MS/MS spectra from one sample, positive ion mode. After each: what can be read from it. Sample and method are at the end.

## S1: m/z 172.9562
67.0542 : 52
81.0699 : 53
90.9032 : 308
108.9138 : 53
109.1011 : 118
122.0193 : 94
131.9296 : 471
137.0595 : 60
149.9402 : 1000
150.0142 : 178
Reads as inorganic or metal-containing ion. Estimated probability 0.80. tR 32 s.

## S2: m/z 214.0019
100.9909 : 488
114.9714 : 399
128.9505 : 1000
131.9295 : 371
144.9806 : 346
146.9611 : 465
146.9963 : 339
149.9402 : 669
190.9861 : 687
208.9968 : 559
Reads as inorganic or metal-containing ion. Estimated probability 0.80. tR 68 s.

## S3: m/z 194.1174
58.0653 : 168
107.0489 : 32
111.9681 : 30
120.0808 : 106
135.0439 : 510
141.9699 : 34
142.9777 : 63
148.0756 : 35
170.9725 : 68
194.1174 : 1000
[M]+ of C11H16NO2; a weak lead is (4-carboxyphenyl)methyl-trimethylazanium, C[N+](C)(C)Cc1ccc(C(=O)O)cc1 or something close to it. Estimated probability 0.52. tR 21 s.
Peaks: 58.0653 = C3H8N+ loss of C8H8O2; 107.0489 = C7H7O+ loss of C4H9NO; 120.0808 = C8H10N+ loss of C3H6O2; 135.0439 = C8H7O2+ loss of C3H9N; 148.0756 = C9H10NO+ loss of C2H6O; 194.1174 = C11H16NO2+ precursor
Ranked candidates for C11H16NO2 [M]+: (4-carboxyphenyl)methyl-trimethylazanium, C[N+](C)(C)Cc1ccc(C(=O)O)cc1 0.34; (3-carboxyphenyl)methyl-trimethylazanium, C[N+](C)(C)Cc1cccc(C(=O)O)c1 0.06; none of these 0.60

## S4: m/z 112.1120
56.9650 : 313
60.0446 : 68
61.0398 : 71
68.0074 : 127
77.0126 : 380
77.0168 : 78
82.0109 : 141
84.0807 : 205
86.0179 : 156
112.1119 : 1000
Composition C7H14N+; not identified further. Possibly formed in the source. tR 45 s.

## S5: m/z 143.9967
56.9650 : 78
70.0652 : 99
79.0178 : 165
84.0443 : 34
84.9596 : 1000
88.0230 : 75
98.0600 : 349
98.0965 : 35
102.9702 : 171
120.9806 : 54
Likely calcium adduct ion: CaC3H6NO3+. Estimated probability 0.58. tR 8 s.

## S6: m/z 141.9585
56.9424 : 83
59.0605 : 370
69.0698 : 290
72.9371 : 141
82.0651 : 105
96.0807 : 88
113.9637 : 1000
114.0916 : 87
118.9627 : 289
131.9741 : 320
Losses from the precursor: CO to 113.9637. Formula: undetermined. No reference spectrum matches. tR 29 s.

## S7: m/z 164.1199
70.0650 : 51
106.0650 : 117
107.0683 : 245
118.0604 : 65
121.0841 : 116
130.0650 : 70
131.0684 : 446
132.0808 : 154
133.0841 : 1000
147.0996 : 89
Fragments with one fitting formula: 132.0808 C9H10N+, 106.0650 C7H8N+, 70.0650 C4H8N+. Formula: undetermined. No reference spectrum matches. tR 75 s.

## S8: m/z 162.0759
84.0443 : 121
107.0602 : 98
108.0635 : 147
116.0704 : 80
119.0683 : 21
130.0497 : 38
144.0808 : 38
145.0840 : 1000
C6H12NO4+; most likely C6H11NO4 as [M+H]+. No structure assigned. Some main peaks are unassigned, so the spectrum may be mixed. tR 73 s.

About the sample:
Source: Nicotiana benthamiana
Mass spectrometer: Q Exactive
Study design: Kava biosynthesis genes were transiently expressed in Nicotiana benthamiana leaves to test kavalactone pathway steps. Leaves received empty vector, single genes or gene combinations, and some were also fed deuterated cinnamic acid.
Treatment: fed cinnamic acid-d6
Genotype: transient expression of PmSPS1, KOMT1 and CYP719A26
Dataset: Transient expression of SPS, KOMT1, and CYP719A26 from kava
